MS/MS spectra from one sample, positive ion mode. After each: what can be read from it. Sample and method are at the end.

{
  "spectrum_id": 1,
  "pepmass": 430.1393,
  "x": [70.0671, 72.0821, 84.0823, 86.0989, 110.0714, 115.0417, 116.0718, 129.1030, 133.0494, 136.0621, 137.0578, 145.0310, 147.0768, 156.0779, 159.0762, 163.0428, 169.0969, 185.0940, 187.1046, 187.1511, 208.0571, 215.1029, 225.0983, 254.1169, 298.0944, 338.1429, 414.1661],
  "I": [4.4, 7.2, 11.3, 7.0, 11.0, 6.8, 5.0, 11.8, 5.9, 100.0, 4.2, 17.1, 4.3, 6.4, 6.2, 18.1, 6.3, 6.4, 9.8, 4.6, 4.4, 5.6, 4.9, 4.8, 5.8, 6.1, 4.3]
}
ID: By mass alone: 159.0762 C6H11N2O3+, 136.0621 C5H6N5+, 129.1030 C6H13N2O+, 110.0714 C5H8N3+. Often a marker: 136.0621 (protonated adenine); isomers are possible. Elutes at 3.0 min.

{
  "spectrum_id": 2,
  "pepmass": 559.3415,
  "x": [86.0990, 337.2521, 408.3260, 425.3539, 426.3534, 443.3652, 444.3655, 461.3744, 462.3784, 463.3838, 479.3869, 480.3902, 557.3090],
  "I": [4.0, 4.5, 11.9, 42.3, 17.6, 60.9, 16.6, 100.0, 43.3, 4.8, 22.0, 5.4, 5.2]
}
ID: Likely formula C28H50N2O7S ([M+H]+, ion C28H51N2O7S+). Elutes at 4.5 min.

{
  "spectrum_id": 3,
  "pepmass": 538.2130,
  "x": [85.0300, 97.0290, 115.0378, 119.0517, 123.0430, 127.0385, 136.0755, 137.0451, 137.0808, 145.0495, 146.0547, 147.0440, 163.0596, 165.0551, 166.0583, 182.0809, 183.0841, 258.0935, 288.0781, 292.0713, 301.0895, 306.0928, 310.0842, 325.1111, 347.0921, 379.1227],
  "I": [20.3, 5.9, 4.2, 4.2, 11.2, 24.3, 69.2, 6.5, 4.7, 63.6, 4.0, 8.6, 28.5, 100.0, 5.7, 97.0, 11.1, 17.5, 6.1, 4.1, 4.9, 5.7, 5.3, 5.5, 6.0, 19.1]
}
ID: Best ion formula, uncertain: C22H36NO14+. (p = 0.80). Elutes at 0.6 min.
Peak formulas, by exact mass: 97.0290 C5H5O2+ | 127.0385 C6H7O3+ | 137.0451 C4H9O5+ | 145.0495 C6H9O4+ | 147.0440 C9H7O2+ | 163.0596 C6H11O5+ | 165.0551 C9H9O3+ | 182.0809 C9H12NO3+ | 379.1227 C15H23O11+ (C7H13NO3 lost)

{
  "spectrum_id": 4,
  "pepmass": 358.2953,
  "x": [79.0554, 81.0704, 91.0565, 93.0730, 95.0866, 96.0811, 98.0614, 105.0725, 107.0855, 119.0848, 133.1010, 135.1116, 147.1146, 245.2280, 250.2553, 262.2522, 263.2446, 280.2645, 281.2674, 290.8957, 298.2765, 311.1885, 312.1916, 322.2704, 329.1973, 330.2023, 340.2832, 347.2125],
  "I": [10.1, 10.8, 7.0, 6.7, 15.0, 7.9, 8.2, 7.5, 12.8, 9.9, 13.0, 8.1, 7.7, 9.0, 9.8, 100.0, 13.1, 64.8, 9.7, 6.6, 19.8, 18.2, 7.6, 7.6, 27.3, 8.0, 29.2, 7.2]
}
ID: Ranked ion formulas (unconfirmed): C20H40NO4+, score 0.89. If right, neutral C20H39NO4, [M+H]+. Under C20H40NO4+: fragment formulas: 280.2645 C18H34NO+, 262.2522 C18H32N+, 133.1010 C10H13+, 119.0848 C9H11+, 107.0855 C8H11+, 96.0811 C6H10N+, 95.0866 C7H11+, 81.0704 C6H9+. Elutes at 6.7 min.

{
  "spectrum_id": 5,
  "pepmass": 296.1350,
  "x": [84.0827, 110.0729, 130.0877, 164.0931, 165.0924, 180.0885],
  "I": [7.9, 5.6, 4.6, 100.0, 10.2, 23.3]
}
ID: Tentatively N6,N6-Dimethyladenosine, CN(C)c1ncnc2c1ncn2C1OC(CO)C(O)C1O or a related isomer (C12H17N5O4, [M+H]+). (p = 0.62). Elutes at 2.9 min.
Candidates for C12H17N5O4 [M+H]+, with the chance of each: n6-ethyladenosine, CCNc1ncnc2c1ncn2C1OC(CO)C(O)C1O: 0.30 | N6,N6-Dimethyladenosine, CN(C)c1ncnc2c1ncn2C1OC(CO)C(O)C1O: 0.07 | not listed: 0.63
Peak formulas, by exact mass: 164.0931 C7H10N5+ (C5H8O4 lost) | 180.0885 C7H10N5O+ (C5H8O3 lost)

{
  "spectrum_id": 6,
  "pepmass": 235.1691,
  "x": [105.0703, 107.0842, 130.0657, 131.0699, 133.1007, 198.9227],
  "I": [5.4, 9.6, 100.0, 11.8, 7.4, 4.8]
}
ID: Best ion formula, uncertain: C15H23O2+. The call may need more than this one scan. Much of the strong signal is not assigned to this ion. Elutes at 3.5 min.

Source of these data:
Source: Mus musculus
MS platform: maXis
Preparation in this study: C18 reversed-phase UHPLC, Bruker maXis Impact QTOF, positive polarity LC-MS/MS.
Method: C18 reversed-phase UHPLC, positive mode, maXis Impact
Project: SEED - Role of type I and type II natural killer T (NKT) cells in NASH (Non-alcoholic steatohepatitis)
